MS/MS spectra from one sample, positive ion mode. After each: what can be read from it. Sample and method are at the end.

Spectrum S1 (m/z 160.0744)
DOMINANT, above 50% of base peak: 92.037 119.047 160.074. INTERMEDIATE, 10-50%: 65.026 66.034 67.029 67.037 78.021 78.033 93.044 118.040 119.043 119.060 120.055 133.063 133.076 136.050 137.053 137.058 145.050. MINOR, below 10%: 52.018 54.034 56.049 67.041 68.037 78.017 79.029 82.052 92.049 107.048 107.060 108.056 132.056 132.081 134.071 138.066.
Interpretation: Mass differences fit HCN to 133.063. Fragments with one fitting formula: 145.050 C7H5N4+, 132.081 C9H10N+, 132.056 C7H6N3+, 120.055 C6H6N3+, 119.060 C7H7N2+, 118.040 C6H4N3+, 93.044 C5H5N2+, 92.049 C6H6N+, 78.033 C5H4N+, 66.034 C4H4N+, 56.049 C3H6N+, 54.034 C3H4N+, 52.018 C3H2N+. Retention 782 s.

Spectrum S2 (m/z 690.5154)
DOMINANT, above 50% of base peak: 482.456 [C30H60NO3+]. INTERMEDIATE, 10-50%: 266.283 [C18H36N+] 284.294 [C18H38NO+] 500.466 [C30H62NO4+]. MINOR, below 10%: 81.069 95.085 97.101 109.101 111.117 123.116 155.033 173.044 216.195 [C12H26NO2+] 254.283 302.304 357.149 464.445 [C30H58NO2+] 672.506.
Interpretation: Likely the lipid HexCer 31:1;O4 (C37H71NO10, [M+H]+). (p = 0.80). Retention 764 s.

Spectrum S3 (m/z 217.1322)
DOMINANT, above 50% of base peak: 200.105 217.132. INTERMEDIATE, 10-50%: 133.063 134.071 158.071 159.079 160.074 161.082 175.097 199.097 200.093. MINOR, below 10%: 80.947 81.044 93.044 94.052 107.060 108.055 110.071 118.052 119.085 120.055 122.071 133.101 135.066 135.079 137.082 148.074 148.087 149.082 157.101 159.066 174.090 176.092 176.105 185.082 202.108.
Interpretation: Mass differences fit NH3 to 200.105. Fragments with one fitting formula: 161.082 C8H9N4+, 158.071 C9H8N3+. Retention 770 s.

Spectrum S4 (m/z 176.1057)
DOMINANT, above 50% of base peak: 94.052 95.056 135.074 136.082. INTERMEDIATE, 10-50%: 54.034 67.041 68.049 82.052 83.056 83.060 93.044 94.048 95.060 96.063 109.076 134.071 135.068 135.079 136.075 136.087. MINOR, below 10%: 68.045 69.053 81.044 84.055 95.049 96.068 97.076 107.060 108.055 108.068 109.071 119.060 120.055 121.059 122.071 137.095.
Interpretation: Fragments with one fitting formula: 136.087 C7H10N3+, 134.071 C7H8N3+, 122.071 C6H8N3+, 120.055 C6H6N3+, 119.060 C7H7N2+, 109.076 C6H9N2+, 108.055 C5H6N3+, 107.060 C6H7N2+, 95.049 C6H7O+, 68.049 C4H6N+, 54.034 C3H4N+. Retention 782 s.

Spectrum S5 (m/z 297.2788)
DOMINANT, above 50% of base peak: 57.070 [C4H9+] 69.070 [C5H9+] 71.085 [C5H11+] 81.070 [C6H9+] 83.085 [C6H11+] 95.085 [C7H11+] 97.101 [C7H13+] 121.101 [C9H13+] 135.117 [C10H15+] 149.132 [C11H17+] 247.242 [C18H31+] 265.252 [C18H33O+]. INTERMEDIATE, 10-50%: 67.054 [C5H7+] 79.054 [C6H7+] 85.101 [C6H13+] 93.070 [C7H9+] 97.064 [C6H9O+] 107.085 [C8H11+] 109.101 [C8H13+] 111.080 [C7H11O+] 111.117 [C8H15+] 123.117 [C9H15+] 125.096 [C8H13O+] 125.132 [C9H17+] 139.111 [C9H15O+] 151.148 [C11H19+] 153.127 [C10H17O+] 163.148 [C12H19+] 167.143 [C11H19O+] 177.163 191.179 297.278 [C19H37O2+ precursor]. MINOR, below 10%: 129.091 [C7H13O2+] 137.132 [C10H17+] 165.164 [C12H21+] 205.195.
Interpretation: A weak lead: FA 18:1 methyl ester, C19H36O2, [M+H]+. (p = 0.65). Retention 784 s.

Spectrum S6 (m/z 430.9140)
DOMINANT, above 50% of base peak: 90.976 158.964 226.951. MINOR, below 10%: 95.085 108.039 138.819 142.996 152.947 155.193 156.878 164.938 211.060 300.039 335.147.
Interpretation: Reads as inorganic or metal-containing ion. (p = 0.80). Retention 762 s.

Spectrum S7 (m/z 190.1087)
DOMINANT, above 50% of base peak: 68.049 [C4H6N+] 108.055 [C5H6N3+] 110.071 [C5H8N3+] 125.082 [C5H9N4+] 149.082 [C7H9N4+] 151.098 [C7H11N4+] 175.097. INTERMEDIATE, 10-50%: 54.034 [C3H4N+] 56.049 [C3H6N+] 59.060 [C2H7N2+] 67.029 [C3H3N2+] 81.044 [C4H5N2+] 82.052 83.060 [C4H7N2+] 95.060 [C5H7N2+] 96.068 98.071 [C4H8N3+] 107.060 [C6H7N2+] 109.063 [C5H7N3+•] 109.076 [C6H9N2+] 111.079 112.087 [C5H10N3+] 122.071 [C6H8N3+] 123.079 [C6H9N3+•] 133.076 [C8H9N2+] 134.071 [C7H8N3+] 135.079 [C7H9N3+•] 136.087 [C7H10N3+] 137.095 [C7H11N3+•] 150.066 150.077 [C6H8N5+] 150.085 150.090 [C7H10N4+•] 150.102 [C8H12N3+] 152.105 164.106 [C8H12N4+•].
Interpretation: Composition C9H12N5+; not identified further. This scan alone may not settle the call. (p = 0.97). Retention 780 s.

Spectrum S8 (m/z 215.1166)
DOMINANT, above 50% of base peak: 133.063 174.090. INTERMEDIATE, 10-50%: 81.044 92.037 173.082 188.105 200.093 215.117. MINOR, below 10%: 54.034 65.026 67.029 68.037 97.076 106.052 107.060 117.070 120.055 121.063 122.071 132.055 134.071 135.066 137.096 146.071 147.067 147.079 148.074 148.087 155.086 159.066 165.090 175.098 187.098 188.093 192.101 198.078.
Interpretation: Mass differences fit HCN to 188.105. Fragments with one fitting formula: 173.082 C9H9N4+, 159.066 C8H7N4+, 81.044 C4H5N2+. Retention 783 s.

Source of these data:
MS platform: Orbitrap Fusion Lumos
Study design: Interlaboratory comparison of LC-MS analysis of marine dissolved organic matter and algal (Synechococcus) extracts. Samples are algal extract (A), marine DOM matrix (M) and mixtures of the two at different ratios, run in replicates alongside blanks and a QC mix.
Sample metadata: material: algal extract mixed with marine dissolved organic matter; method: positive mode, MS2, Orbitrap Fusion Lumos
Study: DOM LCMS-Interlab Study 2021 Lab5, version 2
